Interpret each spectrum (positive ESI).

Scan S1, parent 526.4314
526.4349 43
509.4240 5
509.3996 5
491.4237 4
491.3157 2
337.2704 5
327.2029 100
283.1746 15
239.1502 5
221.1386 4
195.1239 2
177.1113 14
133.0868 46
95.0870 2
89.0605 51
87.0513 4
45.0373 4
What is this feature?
Likely formula C27H56O8 ([M+NH4]+, ion C27H60NO8+). Class: Organooxygen compounds. (p = 0.89). Retention 8.2 min.
Annotated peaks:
- 239.1502 = C10H23O6+
- 283.1746 = C12H27O7+
- 327.2029 = C14H31O8+
- 526.4349 = C27H60NO8+ precursor

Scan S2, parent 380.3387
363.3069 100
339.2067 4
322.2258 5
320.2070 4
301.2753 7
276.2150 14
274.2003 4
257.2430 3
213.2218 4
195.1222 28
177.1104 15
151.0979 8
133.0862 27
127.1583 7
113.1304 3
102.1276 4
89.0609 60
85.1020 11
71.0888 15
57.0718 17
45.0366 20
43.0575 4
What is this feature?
Best ion formula, uncertain: C20H46NO5+. A better scan would help confirm this. Retention 8.1 min.

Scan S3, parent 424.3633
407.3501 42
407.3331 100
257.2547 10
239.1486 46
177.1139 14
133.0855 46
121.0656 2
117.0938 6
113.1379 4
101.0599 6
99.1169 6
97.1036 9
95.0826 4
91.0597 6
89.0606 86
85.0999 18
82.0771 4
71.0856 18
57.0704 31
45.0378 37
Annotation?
Composition C22H50NO6+; not identified further. Class: Organooxygen compounds. (p = 1.00). Retention 8.1 min.
Annotated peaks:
- 57.0704 = C4H9+
- 71.0856 = C5H11+
- 99.1169 = C7H15+
- 101.0599 = C5H9O2+
- 239.1486 = C10H23O6+

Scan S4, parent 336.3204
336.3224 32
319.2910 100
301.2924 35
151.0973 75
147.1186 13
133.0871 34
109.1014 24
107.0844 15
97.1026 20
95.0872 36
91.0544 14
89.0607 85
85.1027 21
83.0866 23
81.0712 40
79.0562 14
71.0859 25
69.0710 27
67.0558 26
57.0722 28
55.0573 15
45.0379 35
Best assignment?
Low-mass fragments fit 109.1014 C8H13+, 97.1026 C7H13+, 91.0544 C7H7+, 89.0607 C4H9O2+, 85.1027 C6H13+, 83.0866 C6H11+, 81.0712 C6H9+, 71.0859 C5H11+, 69.0710 C5H9+. Possible markers: 89.0607 (polyethylene glycol unit). No formula scored well. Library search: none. Retention 8.2 min.

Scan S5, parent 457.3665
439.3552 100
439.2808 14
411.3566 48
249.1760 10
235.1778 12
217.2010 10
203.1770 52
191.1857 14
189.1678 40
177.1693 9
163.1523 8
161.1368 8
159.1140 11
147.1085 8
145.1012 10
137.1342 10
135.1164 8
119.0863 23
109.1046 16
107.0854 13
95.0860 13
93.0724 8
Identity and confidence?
Likely formula C30H48O3 ([M+H]+, ion C30H49O3+). Retention 8.1 min.

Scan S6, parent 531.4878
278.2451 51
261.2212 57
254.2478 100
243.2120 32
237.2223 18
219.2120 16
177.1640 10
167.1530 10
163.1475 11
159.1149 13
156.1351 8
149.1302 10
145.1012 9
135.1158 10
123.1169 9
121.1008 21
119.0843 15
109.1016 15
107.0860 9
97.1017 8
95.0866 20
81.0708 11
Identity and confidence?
Low-mass fragments fit 145.1012 C11H13+, 123.1169 C9H15+, 109.1016 C8H13+, 107.0860 C8H11+, 97.1017 C7H13+, 95.0866 C7H11+, 81.0708 C6H9+. No formula scored well. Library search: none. Retention 8.1 min.

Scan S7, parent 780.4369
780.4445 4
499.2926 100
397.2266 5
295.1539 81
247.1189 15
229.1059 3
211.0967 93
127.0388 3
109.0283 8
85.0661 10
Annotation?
Tentatively CCC(C)C(=O)OC1C(COC(=O)CC(C)C)OC(COC(=O)CC(C)C)(OC2OC(CO)C(O)C(O)C2OC(=O)CC(C)C)C1OC(=O)CC(C)C or a related isomer (C37H62O16, [M+NH4]+). Class: Saccharolipids. (p = 0.52). Retention 8.1 min.
Chance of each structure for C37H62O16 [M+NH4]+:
- CC(C)CC(=O)OCC1OC(COC(=O)CC(C)C)(OC2OC(CO)C(O)C(O)C2OC(=O)CC(C)C)C(OC(=O)CC(C)C)C1OC(=O)CC(C)C (7%)
- CCC(C)C(=O)OC1C(COC(=O)CC(C)C)OC(COC(=O)CC(C)C)(OC2OC(CO)C(O)C(O)C2OC(=O)CC(C)C)C1OC(=O)CC(C)C (5%)
- CCC(C)C(=O)OCC1(OC2OC(CO)C(O)C(O)C2OC(=O)CC(C)C)OC(COC(=O)CC(C)C)C(OC(=O)CC(C)C)C1OC(=O)CC(C)C (4%)
- something else (84%)
Annotated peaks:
- 85.0661 = C5H9O+
- 109.0283 = C6H5O2+
- 211.0967 = C11H15O4+
- 247.1189 = C11H19O6+
- 295.1539 = C16H23O5+
- 499.2926 = C26H43O9+
- 780.4445 = C37H66NO16+ precursor

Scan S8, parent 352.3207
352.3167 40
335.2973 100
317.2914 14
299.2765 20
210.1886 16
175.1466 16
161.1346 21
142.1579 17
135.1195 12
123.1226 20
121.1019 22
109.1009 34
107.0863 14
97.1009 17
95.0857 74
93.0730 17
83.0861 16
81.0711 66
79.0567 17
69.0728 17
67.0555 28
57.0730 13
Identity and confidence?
Tentatively the lipid FA 22:3 (C22H38O2, [M+NH4]+). (p = 0.52). Retention 8.2 min.
Annotated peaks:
- 67.0555 = C5H7+
- 81.0711 = C6H9+
- 83.0861 = C6H11+
- 95.0857 = C7H11+
- 97.1009 = C7H13+
- 107.0863 = C8H11+
- 109.1009 = C8H13+
- 121.1019 = C9H13+
- 299.2765 = C22H35+ (2 H2O + NH3 lost)
- 335.2973 = C22H39O2+ (NH3 lost)

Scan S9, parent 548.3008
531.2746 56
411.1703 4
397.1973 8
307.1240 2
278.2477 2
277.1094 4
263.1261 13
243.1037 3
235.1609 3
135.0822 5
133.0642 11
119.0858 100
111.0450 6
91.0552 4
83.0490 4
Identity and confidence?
Likely formula C33H38O6 ([M+NH4]+, ion C33H42NO6+). (p = 0.87). Retention 8.1 min.
Annotated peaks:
- 91.0552 = C7H7+
- 111.0450 = C6H7O2+
- 119.0858 = C9H11+
- 133.0642 = C9H9O+
- 277.1094 = C15H17O5+
- 531.2746 = C33H39O6+ (NH3 lost)

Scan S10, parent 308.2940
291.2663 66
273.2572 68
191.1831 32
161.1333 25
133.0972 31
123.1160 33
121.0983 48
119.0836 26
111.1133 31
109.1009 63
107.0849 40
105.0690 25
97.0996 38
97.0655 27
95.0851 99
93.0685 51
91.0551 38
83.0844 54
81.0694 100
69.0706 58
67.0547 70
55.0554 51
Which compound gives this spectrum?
Losses from the precursor: H2O + NH3 to 273.2572. Candidate ion formulas, none certain: C20H38NO+, score 0.78. Top candidate: [M+H]+ of C20H37NO. If C20H38NO+: fragment formulas: 273.2572 C20H33+, 161.1333 C12H17+, 123.1160 C9H15+, 109.1009 C8H13+, 107.0849 C8H11+, 105.0690 C8H9+, 97.0655 C6H9O+, 95.0851 C7H11+, 91.0551 C7H7+, 81.0694 C6H9+, 69.0706 C5H9+, 67.0547 C5H7+, 55.0554 C4H7+. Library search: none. Retention 8.2 min.

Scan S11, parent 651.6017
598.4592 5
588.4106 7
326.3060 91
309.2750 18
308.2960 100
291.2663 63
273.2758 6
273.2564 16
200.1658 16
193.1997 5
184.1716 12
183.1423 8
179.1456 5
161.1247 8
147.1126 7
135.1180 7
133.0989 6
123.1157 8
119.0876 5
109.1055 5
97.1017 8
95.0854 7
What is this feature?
Best ion formula, uncertain: C40H79N2O4+. (p = 0.84). Retention 8.2 min.
Annotated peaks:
- 95.0854 = C7H11+
- 97.1017 = C7H13+
- 135.1180 = C10H15+
- 147.1126 = C6H15N2O2+
- 200.1658 = C11H22NO2+
- 291.2663 = C15H35N2O3+
- 308.2960 = C20H38NO+
- 326.3060 = C20H40NO2+

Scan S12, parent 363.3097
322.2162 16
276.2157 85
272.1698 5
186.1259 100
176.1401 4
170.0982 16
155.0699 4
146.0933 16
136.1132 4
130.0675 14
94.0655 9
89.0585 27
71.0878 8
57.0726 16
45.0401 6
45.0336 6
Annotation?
Low-mass fragments fit 94.0655 C6H8N+, 45.0336 C2H5O+. No formula scored well. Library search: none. Retention 8.1 min.

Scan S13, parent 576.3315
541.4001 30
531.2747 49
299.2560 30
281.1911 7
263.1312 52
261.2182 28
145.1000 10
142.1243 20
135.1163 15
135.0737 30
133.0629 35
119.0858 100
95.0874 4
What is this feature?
Losses from the precursor: C2H7N to 531.2747. Low-mass fragments fit 119.0858 C9H11+. No formula scored well. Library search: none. Retention 8.1 min.

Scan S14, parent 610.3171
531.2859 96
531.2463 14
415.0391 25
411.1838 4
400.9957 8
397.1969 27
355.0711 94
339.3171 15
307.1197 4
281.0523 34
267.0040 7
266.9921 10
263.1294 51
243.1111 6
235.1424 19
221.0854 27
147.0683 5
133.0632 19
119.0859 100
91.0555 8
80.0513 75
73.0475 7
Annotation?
Low-mass fragments fit 119.0859 C9H11+, 91.0555 C7H7+. No formula scored well. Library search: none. Retention 8.1 min.

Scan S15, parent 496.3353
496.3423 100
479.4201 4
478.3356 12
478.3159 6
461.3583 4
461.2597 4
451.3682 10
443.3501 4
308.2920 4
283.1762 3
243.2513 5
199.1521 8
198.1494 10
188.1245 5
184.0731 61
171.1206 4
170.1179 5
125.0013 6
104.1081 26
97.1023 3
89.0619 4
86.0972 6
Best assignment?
Composition C24H51NO7P+; not identified further. Class: Glycerophospholipids. A better scan would help confirm this. (p = 0.97). Retention 8.2 min.
Annotated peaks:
- 86.0972 = C5H12N+
- 97.1023 = C7H13+
- 104.1081 = C5H14NO+
- 125.0013 = C2H6O4P+
- 170.1179 = C9H16NO2+
- 184.0731 = C5H15NO4P+
- 198.1494 = C11H20NO2+
- 496.3423 = C24H51NO7P+ precursor

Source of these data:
Source given for the study: unidentified soil organisms
Acquired on: TripleTOF 5600
Method: positive mode, TripleTOF 5600
Material: soil
Title: Nitrogen deposition soil samples
